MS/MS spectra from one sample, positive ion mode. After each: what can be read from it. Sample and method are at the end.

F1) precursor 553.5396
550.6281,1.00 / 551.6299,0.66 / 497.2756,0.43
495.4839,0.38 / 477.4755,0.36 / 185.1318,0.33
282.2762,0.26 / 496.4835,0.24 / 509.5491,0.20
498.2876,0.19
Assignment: Losses from the precursor: CO2 to 509.5491. Retention 9.9 min.

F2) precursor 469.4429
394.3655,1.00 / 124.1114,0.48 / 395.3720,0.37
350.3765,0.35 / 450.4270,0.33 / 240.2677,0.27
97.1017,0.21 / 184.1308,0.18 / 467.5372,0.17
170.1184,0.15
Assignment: Small ions: 124.1114 C8H14N+, 97.1017 C7H13+. Retention 10.2 min.

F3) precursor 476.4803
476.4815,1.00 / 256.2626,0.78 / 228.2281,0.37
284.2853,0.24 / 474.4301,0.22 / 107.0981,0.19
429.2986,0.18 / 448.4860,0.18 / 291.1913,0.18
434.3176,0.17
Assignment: Losses from the precursor: CO to 448.4860. Best ion formula, uncertain: C32H62NO+. Much of the strong signal is not assigned to this ion. Retention 10.6 min.

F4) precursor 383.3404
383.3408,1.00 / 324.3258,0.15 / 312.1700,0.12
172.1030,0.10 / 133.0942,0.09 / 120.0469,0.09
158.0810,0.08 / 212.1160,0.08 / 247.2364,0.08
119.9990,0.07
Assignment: Small ions: 158.0810 C7H12NO3+. Retention 10.9 min.

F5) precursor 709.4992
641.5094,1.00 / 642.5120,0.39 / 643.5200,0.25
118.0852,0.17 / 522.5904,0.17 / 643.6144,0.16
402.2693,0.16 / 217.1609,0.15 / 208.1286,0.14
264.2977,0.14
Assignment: Small ions: 118.0852 C5H12NO2+. Retention 12.0 min.

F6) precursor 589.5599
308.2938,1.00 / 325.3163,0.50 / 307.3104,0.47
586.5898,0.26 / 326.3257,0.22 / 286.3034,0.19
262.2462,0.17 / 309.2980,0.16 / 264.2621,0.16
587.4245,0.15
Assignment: Fragments: 308.2938 C20H38NO+, 307.3104 C20H39N2+. Likely Ethylene dioleamide, CCCCCCCCC=CCCCCCCCC(=O)NCCNC(=O)CCCCCCCC=CCCCCCCCC or a close isomer (C38H72N2O2, [M+H]+). Retention 12.9 min.

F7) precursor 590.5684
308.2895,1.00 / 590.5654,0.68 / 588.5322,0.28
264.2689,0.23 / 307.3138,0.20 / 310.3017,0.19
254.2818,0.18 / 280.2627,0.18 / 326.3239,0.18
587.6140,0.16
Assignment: No confident match or formula. Retention 12.9 min.

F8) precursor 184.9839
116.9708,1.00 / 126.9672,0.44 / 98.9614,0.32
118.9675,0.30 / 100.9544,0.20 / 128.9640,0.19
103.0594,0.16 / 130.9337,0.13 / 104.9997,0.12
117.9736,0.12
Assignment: Reads as inorganic or metal-containing ion. Estimated probability 0.80. Retention 13.3 min.

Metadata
Organism: Homo sapiens
Mass spectrometer: maXis
Sample metadata: clinical group: cystic fibrosis; treatment: culture in medium at set pH; dose: pH 7.5; material: cystic fibrosis sputum
Title: WinCF pH Experiment Dec 2015
MassIVE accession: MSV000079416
